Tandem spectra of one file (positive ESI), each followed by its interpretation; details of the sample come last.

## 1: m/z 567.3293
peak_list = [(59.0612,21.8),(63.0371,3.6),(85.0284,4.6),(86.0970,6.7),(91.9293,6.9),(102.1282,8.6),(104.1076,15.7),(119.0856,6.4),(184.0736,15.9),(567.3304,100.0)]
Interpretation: Low-mass fragments fit 119.0856 C9H11+, 104.1076 C5H14NO+, 102.1282 C6H16N+, 86.0970 C5H12N+, 85.0284 C4H5O2+, 59.0612 C2H7N2+. RT 201 s.

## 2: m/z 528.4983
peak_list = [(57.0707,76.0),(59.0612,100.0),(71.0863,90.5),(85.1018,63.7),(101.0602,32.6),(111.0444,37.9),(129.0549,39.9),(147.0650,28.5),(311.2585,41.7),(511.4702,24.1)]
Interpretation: Ion C32H66NO4+, likely [M+NH4]+ of C32H62O4; structure open. Likely class: Fatty Acyls. RT 183 s.
Assigned peaks: 57.0707 C4H9+ | 71.0863 C5H11+ | 85.1018 C6H13+ | 101.0602 C5H9O2+ | 111.0444 C6H7O2+ | 129.0549 C6H9O3+ | 147.0650 C6H11O4+
Structure candidates for C32H62O4 [M+NH4]+, most likely first: bis(11-methyldodecyl) hexanedioate, CC(C)CCCCCCCCCCOC(=O)CCCCC(=O)OCCCCCCCCCCC(C)C: 0.16 | ditridecyl hexanedioate, CCCCCCCCCCCCCOC(=O)CCCCC(=O)OCCCCCCCCCCCCC: 0.12 | none of these: 0.72

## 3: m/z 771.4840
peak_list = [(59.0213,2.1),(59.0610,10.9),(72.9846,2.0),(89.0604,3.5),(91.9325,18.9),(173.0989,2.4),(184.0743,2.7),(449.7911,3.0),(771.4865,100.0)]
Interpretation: Ion formula probably C39H72NaO13+. This ion alone may not settle the call. RT 186 s.

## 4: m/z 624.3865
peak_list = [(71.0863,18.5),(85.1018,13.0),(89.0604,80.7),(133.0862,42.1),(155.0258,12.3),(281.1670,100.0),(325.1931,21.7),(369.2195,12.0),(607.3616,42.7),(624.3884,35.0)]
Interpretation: Neutral losses: NH3 to 607.3616. Low-mass fragments fit 89.0604 C4H9O2+, 85.1018 C6H13+, 71.0863 C5H11+. RT 211 s.

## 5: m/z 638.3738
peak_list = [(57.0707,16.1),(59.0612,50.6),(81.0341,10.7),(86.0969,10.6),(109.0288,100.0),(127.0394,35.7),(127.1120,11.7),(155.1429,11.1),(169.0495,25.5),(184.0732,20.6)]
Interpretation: Tentatively CCCCCCCCCCCC(=O)OC1C(OC(C)=O)C(COC(C)=O)OC(OCC(O)C(O)CO)C1OC(=O)CCC or a related isomer (C30H52O13, [M+NH4]+). RT 183 s.
Assigned peaks: 57.0707 C4H9+ | 81.0341 C5H5O+ | 109.0288 C6H5O2+ | 127.0394 C6H7O3+ | 127.1120 C8H15O+ | 155.1429 C10H19O+ | 169.0495 C8H9O4+
Structure candidates for C30H52O13 [M+NH4]+, most likely first: CCCCCCCC(=O)OC1C(OCC(O)C(O)CO)OC(COC(C)=O)C(OC(C)=O)C1OC(=O)CCCCCCC: 0.24 | CCCCCCCCCCCC(=O)OC1C(OC(C)=O)C(COC(C)=O)OC(OCC(O)C(O)CO)C1OC(=O)CCC: 0.08 | CCCCCCCCCC(=O)OC1C(OCC(O)C(O)CO)OC(COC(C)=O)C(OC(C)=O)C1OC(=O)CCCCC (in silico): 0.04 | CCCCCCCCCCCCCC(=O)OC1C(OC(C)=O)C(COC(C)=O)OC(OCC(O)C(O)CO)C1OC(C)=O: 0.03 | CCCCCCCCCC(=O)OC1C(OC(C)=O)C(COC(C)=O)OC(OCC(O)C(O)CO)C1OC(=O)CCCCC (in silico): 0.03 | none of these: 0.58

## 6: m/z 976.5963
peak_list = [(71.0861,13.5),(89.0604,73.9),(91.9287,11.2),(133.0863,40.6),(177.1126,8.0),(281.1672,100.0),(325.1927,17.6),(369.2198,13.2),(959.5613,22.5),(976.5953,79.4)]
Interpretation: Low-mass fragments fit 89.0604 C4H9O2+, 71.0861 C5H11+. RT 184 s.

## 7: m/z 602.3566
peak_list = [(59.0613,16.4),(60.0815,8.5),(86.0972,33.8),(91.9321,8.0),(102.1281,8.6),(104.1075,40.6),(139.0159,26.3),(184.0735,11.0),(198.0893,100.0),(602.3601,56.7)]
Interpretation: Low-mass fragments fit 104.1075 C5H14NO+, 102.1281 C6H16N+, 86.0972 C5H12N+, 60.0815 C3H10N+, 59.0613 C2H7N2+. RT 206 s.

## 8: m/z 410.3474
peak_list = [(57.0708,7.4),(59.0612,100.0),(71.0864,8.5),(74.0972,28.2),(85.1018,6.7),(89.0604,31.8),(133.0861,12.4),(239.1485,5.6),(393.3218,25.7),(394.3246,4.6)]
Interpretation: Ion formula C21H48NO6+; adduct and structure open. Much of the strong signal is not assigned to this ion. RT 212 s.

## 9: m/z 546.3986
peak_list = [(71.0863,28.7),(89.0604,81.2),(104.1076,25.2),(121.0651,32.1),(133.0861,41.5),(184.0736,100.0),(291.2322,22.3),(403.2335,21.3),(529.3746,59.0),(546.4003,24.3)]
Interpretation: Neutral losses: NH3 to 529.3746. Low-mass fragments fit 104.1076 C5H14NO+, 89.0604 C4H9O2+, 71.0863 C5H11+. RT 210 s.

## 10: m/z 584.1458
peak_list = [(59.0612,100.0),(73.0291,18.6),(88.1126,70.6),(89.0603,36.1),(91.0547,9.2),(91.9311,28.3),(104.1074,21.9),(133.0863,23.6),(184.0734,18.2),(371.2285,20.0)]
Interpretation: Low-mass fragments fit 104.1074 C5H14NO+, 91.0547 C7H7+, 89.0603 C4H9O2+, 88.1126 C5H14N+, 73.0291 C3H5O2+, 59.0612 C2H7N2+. RT 192 s.

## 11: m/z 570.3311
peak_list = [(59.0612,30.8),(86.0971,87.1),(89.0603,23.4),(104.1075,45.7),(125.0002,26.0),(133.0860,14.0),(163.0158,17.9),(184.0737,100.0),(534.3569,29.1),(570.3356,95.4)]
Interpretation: Neutral losses: HCl to 534.3569. Low-mass fragments fit 104.1075 C5H14NO+, 89.0603 C4H9O2+, 86.0971 C5H12N+, 59.0612 C2H7N2+. RT 212 s.

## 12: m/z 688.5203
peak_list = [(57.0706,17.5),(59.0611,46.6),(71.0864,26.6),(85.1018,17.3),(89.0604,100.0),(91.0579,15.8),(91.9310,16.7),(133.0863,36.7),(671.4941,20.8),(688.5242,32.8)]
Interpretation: Tentatively CCCCCCCCCCCCOCCOCCOCCOCCOCCOCCOCCOCCOCCOCCOCCO or a related isomer (C34H70O12, [M+NH4]+). Likely class: Organooxygen compounds. RT 218 s.
Assigned peaks: 57.0706 C4H9+ | 71.0864 C5H11+ | 85.1018 C6H13+ | 89.0604 C4H9O2+ | 133.0863 C6H13O3+ | 671.4941 C34H71O12+ (NH3 lost) | 688.5242 precursor
Structure candidates for C34H70O12 [M+NH4]+, most likely first: CCCCCCCCCCCCOCCOCCOCCOCCOCCOCCOCCOCCOCCOCCOCCO: 0.51 | none of these: 0.49

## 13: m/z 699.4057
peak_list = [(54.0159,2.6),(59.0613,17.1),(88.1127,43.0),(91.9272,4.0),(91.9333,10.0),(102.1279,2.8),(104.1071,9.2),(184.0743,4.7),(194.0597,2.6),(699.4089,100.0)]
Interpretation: Ion formula probably C35H64KO11+. This ion alone may not settle the call. RT 191 s.

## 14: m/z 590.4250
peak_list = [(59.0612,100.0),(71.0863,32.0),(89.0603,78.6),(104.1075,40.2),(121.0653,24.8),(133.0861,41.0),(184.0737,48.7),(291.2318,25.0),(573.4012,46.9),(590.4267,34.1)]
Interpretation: Neutral losses: NH3 to 573.4012. Low-mass fragments fit 104.1075 C5H14NO+, 89.0603 C4H9O2+, 71.0863 C5H11+, 59.0612 C2H7N2+. RT 204 s.

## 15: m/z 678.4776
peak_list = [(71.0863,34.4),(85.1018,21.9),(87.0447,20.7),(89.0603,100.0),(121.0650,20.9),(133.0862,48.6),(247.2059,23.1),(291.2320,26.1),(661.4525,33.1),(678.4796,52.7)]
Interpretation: Tentatively CC(C)CCCCCCc1ccc(OCCOCCOCCOCCOCCOCCOCCOCCOCCOCCO)cc1 or a related isomer (C35H64O11, [M+NH4]+). Likely class: Phenol ethers. RT 189 s.
Assigned peaks: 71.0863 C5H11+ | 85.1018 C6H13+ | 87.0447 C4H7O2+ | 89.0603 C4H9O2+ | 121.0650 C8H9O+ | 133.0862 C6H13O3+ | 247.2059 C17H27O+ | 291.2320 C19H31O2+ | 661.4525 C35H65O11+ (NH3 lost) | 678.4796 precursor
Structure candidates for C35H64O11 [M+NH4]+, most likely first: CCCCCCCCCc1ccc(OCCOCCOCCOCCOCCOCCOCCOCCOCCOCCO)cc1: 0.29 | CCCCCCC(C)(C)c1ccc(OCCOCCOCCOCCOCCOCCOCCOCCOCCOCCO)cc1: 0.14 | CC(C)C(C)CC(C)(C)c1ccc(OCCOCCOCCOCCOCCOCCOCCOCCOCCOCCO)cc1: 0.06 | CC(C)CCCCCCc1ccc(OCCOCCOCCOCCOCCOCCOCCOCCOCCOCCO)cc1: 0.03 | none of these: 0.48

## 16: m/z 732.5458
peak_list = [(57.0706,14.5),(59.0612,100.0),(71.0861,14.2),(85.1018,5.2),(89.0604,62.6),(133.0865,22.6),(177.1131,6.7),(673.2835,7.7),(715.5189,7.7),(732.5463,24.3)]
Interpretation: Ion formula C36H78NO13+; adduct and structure open. RT 215 s.
Assigned peaks: 57.0706 C4H9+ | 71.0861 C5H11+ | 85.1018 C6H13+ | 89.0604 C4H9O2+ | 133.0865 C6H13O3+ | 177.1131 C8H17O4+ | 715.5189 C36H75O13+ (NH3 lost) | 732.5463 precursor

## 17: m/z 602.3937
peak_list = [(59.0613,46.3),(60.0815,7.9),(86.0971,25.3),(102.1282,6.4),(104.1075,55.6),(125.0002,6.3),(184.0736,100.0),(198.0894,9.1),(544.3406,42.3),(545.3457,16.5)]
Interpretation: Low-mass fragments fit 104.1075 C5H14NO+, 102.1282 C6H16N+, 86.0971 C5H12N+, 60.0815 C3H10N+, 59.0613 C2H7N2+. RT 188 s.

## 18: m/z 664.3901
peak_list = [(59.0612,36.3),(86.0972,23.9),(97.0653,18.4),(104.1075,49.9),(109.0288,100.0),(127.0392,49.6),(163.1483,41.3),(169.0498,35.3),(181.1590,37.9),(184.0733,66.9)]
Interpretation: Low-mass fragments fit 163.1483 C12H19+, 104.1075 C5H14NO+, 86.0972 C5H12N+, 59.0612 C2H7N2+. RT 202 s.

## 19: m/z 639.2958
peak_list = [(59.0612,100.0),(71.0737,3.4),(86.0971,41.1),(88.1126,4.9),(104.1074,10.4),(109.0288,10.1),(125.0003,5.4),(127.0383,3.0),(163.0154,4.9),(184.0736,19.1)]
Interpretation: Low-mass fragments fit 104.1074 C5H14NO+, 86.0971 C5H12N+, 59.0612 C2H7N2+. RT 189 s.

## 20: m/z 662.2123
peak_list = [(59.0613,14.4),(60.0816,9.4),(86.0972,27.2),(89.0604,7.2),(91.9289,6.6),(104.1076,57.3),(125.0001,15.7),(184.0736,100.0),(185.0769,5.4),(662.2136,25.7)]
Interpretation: Low-mass fragments fit 104.1076 C5H14NO+, 89.0604 C4H9O2+, 86.0972 C5H12N+, 60.0816 C3H10N+, 59.0613 C2H7N2+. RT 191 s.

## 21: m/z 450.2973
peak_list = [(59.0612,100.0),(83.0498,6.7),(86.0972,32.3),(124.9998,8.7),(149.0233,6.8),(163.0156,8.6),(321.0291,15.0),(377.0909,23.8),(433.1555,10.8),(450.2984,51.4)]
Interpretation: Ion formula probably C22H45NO6P+. Much of the strong signal is not assigned to this ion. RT 197 s.

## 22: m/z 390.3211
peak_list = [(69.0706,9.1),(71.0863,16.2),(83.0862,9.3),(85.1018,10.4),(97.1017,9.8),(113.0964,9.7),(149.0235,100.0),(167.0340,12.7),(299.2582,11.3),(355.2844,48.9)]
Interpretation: Ion C21H44NO5+, likely [M+NH4]+ of C21H40O5; structure open. RT 182 s.

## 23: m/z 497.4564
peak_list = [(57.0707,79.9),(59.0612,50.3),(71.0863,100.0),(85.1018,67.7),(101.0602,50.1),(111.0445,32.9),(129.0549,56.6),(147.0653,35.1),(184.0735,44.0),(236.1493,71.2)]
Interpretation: Low-mass fragments fit 85.1018 C6H13+, 71.0863 C5H11+, 59.0612 C2H7N2+, 57.0707 C4H9+. RT 200 s.

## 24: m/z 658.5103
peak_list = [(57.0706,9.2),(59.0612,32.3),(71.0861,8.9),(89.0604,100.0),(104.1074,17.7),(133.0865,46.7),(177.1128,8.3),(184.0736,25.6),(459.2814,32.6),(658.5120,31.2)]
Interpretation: Ion C33H72NO11+, likely [M+NH4]+ of C33H68O11; structure open. Likely class: Organooxygen compounds. RT 219 s.
Assigned peaks: 57.0706 C4H9+ | 71.0861 C5H11+ | 89.0604 C4H9O2+ | 133.0865 C6H13O3+ | 177.1128 C8H17O4+ | 459.2814 C20H43O11+ | 658.5120 precursor
Structure candidates for C33H68O11 [M+NH4]+, most likely first: C13-Alcohol-10-ethoxylate, CCCCCCCCCCCCCOCCOCCOCCOCCOCCOCCOCCOCCOCCOCCO: 0.11 | CCCCCCCCCCCC(C)OCCOCCOCCOCCOCCOCCOCCOCCOCCOCCO: 0.11 | CC(C)CCCCCCCCCCOCCOCCOCCOCCOCCOCCOCCOCCOCCOCCO: 0.05 | none of these: 0.73

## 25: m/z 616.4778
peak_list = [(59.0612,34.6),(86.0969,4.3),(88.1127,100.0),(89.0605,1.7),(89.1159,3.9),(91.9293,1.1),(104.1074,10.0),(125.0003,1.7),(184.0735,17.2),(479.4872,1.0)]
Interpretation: Low-mass fragments fit 104.1074 C5H14NO+, 88.1127 C5H14N+, 59.0612 C2H7N2+. RT 201 s.

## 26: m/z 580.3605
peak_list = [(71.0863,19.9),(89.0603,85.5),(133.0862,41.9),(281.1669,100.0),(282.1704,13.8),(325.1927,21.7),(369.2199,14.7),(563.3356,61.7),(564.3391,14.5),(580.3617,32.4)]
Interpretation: Ion formula probably C28H55NO9P+. A better scan would help confirm this. RT 215 s.
Assigned peaks: 71.0863 C5H11+ | 89.0603 C4H9O2+ | 133.0862 C6H13O3+ | 563.3356 C28H52O9P+ (NH3 lost) | 580.3617 precursor

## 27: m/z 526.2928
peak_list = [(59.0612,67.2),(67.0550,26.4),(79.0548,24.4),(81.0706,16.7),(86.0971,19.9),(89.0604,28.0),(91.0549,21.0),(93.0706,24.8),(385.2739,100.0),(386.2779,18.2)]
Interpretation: Ion formula C27H45NO7P+; adduct and structure open. A better scan would help confirm this. RT 185 s.
Assigned peaks: 67.0550 C5H7+ | 79.0548 C6H7+ | 81.0706 C6H9+ | 86.0971 C5H12N+ | 91.0549 C7H7+ | 93.0706 C7H9+

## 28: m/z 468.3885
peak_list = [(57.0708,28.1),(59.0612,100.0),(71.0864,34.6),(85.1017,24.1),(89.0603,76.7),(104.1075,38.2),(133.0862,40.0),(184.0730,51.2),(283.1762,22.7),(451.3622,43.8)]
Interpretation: Neutral losses: NH3 to 451.3622. Low-mass fragments fit 104.1075 C5H14NO+, 89.0603 C4H9O2+, 85.1017 C6H13+, 71.0864 C5H11+, 59.0612 C2H7N2+, 57.0708 C4H9+. RT 209 s.

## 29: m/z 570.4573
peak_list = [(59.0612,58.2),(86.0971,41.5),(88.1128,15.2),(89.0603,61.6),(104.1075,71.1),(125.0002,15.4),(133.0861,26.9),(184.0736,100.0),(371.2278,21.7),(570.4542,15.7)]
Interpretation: Low-mass fragments fit 104.1075 C5H14NO+, 89.0603 C4H9O2+, 88.1128 C5H14N+, 86.0971 C5H12N+, 59.0612 C2H7N2+. RT 218 s.

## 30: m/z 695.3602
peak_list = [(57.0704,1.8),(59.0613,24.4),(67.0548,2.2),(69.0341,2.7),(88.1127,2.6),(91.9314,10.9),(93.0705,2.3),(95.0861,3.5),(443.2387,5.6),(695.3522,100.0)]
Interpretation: Low-mass fragments fit 95.0861 C7H11+, 93.0705 C7H9+, 88.1127 C5H14N+, 69.0341 C4H5O+, 67.0548 C5H7+, 59.0613 C2H7N2+, 57.0704 C4H9+. RT 220 s.

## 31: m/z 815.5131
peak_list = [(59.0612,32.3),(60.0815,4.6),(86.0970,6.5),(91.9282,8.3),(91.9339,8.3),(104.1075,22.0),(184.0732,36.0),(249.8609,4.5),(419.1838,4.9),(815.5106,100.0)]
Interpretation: Low-mass fragments fit 104.1075 C5H14NO+, 86.0970 C5H12N+, 60.0815 C3H10N+, 59.0612 C2H7N2+. RT 182 s.

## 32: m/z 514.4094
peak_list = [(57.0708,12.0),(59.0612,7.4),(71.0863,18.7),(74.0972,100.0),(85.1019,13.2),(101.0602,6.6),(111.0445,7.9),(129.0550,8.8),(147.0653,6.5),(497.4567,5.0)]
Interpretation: Formula candidates: C29H56NO6+ 0.75. Assuming C29H56NO6+: main product ions: 147.0653 C6H11O4+, 129.0550 C6H9O3+, 111.0445 C6H7O2+, 101.0602 C5H9O2+, 85.1019 C6H13+, 71.0863 C5H11+, 57.0708 C4H9+. RT 210 s.

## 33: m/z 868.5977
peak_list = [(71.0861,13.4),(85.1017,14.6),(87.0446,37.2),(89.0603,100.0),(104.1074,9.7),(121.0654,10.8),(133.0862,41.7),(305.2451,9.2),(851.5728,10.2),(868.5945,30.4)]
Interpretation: Neutral losses: NH3 to 851.5728. Low-mass fragments fit 104.1074 C5H14NO+, 89.0603 C4H9O2+, 87.0446 C4H7O2+, 85.1017 C6H13+, 71.0861 C5H11+. RT 194 s.

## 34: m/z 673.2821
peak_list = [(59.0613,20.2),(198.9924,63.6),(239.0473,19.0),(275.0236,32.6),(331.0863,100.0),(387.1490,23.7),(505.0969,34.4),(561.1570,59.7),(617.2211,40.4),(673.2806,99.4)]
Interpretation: Neutral losses: C4H8 to 617.2211. Low-mass fragments fit 59.0613 C2H7N2+. RT 213 s.

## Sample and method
Sample origin: Homo sapiens
Acquired on: Q-Exactive
Preparation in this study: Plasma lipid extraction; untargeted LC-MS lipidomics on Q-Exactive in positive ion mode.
Clinical group: normal control
Material: plasma
Method: positive mode LC-MS, Q-Exactive
Project: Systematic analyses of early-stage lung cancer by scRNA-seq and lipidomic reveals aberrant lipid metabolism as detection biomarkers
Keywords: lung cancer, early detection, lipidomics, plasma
